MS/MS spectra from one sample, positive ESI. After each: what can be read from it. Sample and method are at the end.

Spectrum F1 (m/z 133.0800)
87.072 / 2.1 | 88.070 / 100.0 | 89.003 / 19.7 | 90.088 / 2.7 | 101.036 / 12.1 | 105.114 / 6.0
Ion formula probably C5H13N2S+. A better scan would help confirm this. Some main peaks are unassigned, so the spectrum may be mixed. Retention time: 9.7 min.

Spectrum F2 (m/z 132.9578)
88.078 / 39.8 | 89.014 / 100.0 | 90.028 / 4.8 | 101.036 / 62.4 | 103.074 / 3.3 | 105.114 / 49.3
Likely inorganic or metal-containing ion. A better scan would help confirm this. Confidence 0.68. Retention time: 9.9 min.

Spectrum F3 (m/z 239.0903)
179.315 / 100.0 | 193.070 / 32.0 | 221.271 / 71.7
Ion formula probably C12H15O5+. A better scan would help confirm this. Some main peaks are unassigned, so the spectrum may be mixed. Retention time: 10.2 min.

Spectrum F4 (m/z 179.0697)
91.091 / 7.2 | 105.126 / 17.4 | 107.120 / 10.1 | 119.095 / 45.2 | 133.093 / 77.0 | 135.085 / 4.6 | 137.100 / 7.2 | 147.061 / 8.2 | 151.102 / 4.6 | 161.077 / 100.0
Ion formula probably C10H11O3+. A better scan would help confirm this. Some main peaks are unassigned, so the spectrum may be mixed. Retention time: 10.2 min.

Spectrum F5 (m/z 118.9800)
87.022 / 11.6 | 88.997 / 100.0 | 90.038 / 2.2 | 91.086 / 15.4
Likely inorganic or metal-containing ion. A better scan would help confirm this. Confidence 0.78. Retention time: 10.3 min.

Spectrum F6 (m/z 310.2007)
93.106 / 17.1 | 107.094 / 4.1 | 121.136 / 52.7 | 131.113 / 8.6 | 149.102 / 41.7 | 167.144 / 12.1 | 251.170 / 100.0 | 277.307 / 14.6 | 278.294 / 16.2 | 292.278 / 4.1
Ion formula C15H29NNaO4+; adduct and structure open. This ion alone may not settle the call. Some main peaks are unassigned, so the spectrum may be mixed. Retention time: 10.4 min.

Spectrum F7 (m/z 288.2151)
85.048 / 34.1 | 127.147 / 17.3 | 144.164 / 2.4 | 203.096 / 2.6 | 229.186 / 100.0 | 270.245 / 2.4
Ion formula probably C15H30NO4+. A better scan would help confirm this. Some main peaks are unassigned, so the spectrum may be mixed. Retention time: 10.5 min.

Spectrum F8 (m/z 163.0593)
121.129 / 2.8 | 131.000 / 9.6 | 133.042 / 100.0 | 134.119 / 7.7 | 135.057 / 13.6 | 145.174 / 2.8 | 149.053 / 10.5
Ion formula probably C6H11O5+. A better scan would help confirm this. Some main peaks are unassigned, so the spectrum may be mixed. Retention time: 10.5 min.

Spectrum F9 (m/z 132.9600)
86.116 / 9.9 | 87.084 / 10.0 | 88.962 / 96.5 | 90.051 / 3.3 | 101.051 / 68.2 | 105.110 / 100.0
Likely inorganic or metal-containing ion. A better scan would help confirm this. Confidence 0.78. Retention time: 10.6 min.

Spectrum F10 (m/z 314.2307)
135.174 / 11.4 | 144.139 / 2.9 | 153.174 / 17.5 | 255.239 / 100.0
Ion formula probably C17H32NO4+. A better scan would help confirm this. Some main peaks are unassigned, so the spectrum may be mixed. Retention time: 10.7 min.

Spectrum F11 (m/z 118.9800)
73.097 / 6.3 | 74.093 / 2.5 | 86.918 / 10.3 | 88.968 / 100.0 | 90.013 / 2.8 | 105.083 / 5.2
Likely inorganic or metal-containing ion. A better scan would help confirm this. Confidence 0.78. Retention time: 11.0 min.

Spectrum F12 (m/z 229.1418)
111.141 / 8.2 | 129.078 / 29.9 | 147.051 / 33.4 | 183.170 / 7.3 | 187.081 / 11.2 | 193.116 / 7.6 | 197.126 / 8.3 | 201.175 / 14.7 | 211.133 / 100.0 <C12H19O3+> | 214.131 / 8.8
Ion formula C12H21O4+; adduct and structure open. A better scan would help confirm this. Confidence 0.91. Retention time: 11.0 min.

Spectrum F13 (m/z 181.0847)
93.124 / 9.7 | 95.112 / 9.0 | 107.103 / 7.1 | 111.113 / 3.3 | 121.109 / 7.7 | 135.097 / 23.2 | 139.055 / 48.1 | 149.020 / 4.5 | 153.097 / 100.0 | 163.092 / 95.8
Ion formula probably C10H13O3+. A better scan would help confirm this. Some main peaks are unassigned, so the spectrum may be mixed. Retention time: 11.2 min.

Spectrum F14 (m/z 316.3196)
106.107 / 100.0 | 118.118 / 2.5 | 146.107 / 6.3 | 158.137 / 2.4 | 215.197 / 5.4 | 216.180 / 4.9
Ion formula probably C19H42NO2+. A better scan would help confirm this. Some main peaks are unassigned, so the spectrum may be mixed. Retention time: 11.3 min.

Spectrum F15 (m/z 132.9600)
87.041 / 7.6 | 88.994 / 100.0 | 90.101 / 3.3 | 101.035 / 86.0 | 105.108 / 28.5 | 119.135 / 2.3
Likely inorganic or metal-containing ion. A better scan would help confirm this. Confidence 0.78. Retention time: 11.4 min.

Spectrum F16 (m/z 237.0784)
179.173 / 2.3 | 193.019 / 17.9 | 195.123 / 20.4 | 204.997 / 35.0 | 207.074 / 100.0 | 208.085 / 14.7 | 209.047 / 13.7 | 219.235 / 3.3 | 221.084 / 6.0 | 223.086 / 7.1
Likely siloxane background ion. A better scan would help confirm this. Confidence 0.93. Retention time: 11.5 min.

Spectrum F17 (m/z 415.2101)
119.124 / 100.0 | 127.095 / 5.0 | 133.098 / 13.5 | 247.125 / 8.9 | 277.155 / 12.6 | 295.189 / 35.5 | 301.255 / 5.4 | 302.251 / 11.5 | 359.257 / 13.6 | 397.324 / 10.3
Ion formula probably C24H31O6+. A better scan would help confirm this. Some main peaks are unassigned, so the spectrum may be mixed. Retention time: 11.5 min.

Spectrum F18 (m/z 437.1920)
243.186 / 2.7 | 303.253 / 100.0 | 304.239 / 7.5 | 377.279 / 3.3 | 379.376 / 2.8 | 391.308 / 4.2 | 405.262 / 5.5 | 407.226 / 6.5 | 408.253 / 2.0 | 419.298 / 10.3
Ion formula probably C24H30NaO6+. This ion alone may not settle the call. Some main peaks are unassigned, so the spectrum may be mixed. Retention time: 11.5 min.

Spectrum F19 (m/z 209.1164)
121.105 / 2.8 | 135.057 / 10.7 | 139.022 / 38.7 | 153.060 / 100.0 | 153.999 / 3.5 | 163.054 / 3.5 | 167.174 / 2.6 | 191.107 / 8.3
Ion formula C12H17O3+; adduct and structure open. A better scan would help confirm this. Some main peaks are unassigned, so the spectrum may be mixed. Retention time: 11.7 min.

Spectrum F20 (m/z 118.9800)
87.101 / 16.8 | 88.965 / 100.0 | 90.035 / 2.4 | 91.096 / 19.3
Likely inorganic or metal-containing ion. A better scan would help confirm this. Confidence 0.78. Retention time: 11.7 min.

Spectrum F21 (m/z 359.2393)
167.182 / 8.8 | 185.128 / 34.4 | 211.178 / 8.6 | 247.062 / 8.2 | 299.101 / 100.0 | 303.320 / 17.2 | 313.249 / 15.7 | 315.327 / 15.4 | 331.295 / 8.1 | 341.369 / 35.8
Likely siloxane background ion. A better scan would help confirm this. Confidence 0.93. Retention time: 11.8 min.

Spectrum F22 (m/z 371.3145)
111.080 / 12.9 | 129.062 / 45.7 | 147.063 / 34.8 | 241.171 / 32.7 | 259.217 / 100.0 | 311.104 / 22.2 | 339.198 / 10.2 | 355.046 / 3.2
Ion formula probably C22H43O4+. A better scan would help confirm this. Some main peaks are unassigned, so the spectrum may be mixed. Retention time: 11.9 min.

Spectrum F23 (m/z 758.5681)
478.378 / 48.3 | 479.380 / 14.8 | 496.372 / 100.0 <C25H55NO6P+> | 497.349 / 34.3 | 502.358 / 78.5 | 503.371 / 34.2 | 504.348 / 14.7 | 520.362 / 19.8 | 521.329 / 13.8 <C26H50O8P+> | 575.521 / 24.4
Ion formula probably C42H81NO8P+. A better scan would help confirm this. Confidence 0.75. Retention time: 11.9 min.

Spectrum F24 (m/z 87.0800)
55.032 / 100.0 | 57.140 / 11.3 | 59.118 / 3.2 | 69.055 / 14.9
Ion formula probably C5H11O+. A better scan would help confirm this. Some main peaks are unassigned, so the spectrum may be mixed. Retention time: 11.9 min.

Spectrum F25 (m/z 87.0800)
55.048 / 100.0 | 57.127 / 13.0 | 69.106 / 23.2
Ion formula probably C5H11O+. A better scan would help confirm this. Some main peaks are unassigned, so the spectrum may be mixed. Retention time: 11.9 min.

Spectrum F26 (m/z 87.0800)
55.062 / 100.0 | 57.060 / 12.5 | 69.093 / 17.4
Ion formula C5H11O+; adduct and structure open. A better scan would help confirm this. Some main peaks are unassigned, so the spectrum may be mixed. Retention time: 11.9 min.

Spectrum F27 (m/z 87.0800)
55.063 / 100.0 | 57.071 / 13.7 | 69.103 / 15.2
Ion formula C5H11O+; adduct and structure open. A better scan would help confirm this. Some main peaks are unassigned, so the spectrum may be mixed. Retention time: 11.9 min.

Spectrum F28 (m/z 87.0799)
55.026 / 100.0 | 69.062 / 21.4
Ion formula probably C5H11O+. A better scan would help confirm this. Some main peaks are unassigned, so the spectrum may be mixed. Retention time: 12.0 min.

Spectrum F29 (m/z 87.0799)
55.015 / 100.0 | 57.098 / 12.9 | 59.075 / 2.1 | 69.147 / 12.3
Ion formula C5H11O+; adduct and structure open. A better scan would help confirm this. Some main peaks are unassigned, so the spectrum may be mixed. Retention time: 12.0 min.

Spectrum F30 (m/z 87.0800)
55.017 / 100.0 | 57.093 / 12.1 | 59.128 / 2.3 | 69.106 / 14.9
Ion formula probably C5H11O+. A better scan would help confirm this. Some main peaks are unassigned, so the spectrum may be mixed. Retention time: 12.0 min.

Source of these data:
Organism: Homo sapiens
Instrument: LTQ Orbitrap Velos (Thermo Scientific)
Material: maternal plasma
Dataset: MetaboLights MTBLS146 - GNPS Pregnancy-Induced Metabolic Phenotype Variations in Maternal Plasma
Tags: Homo sapiens
MassIVE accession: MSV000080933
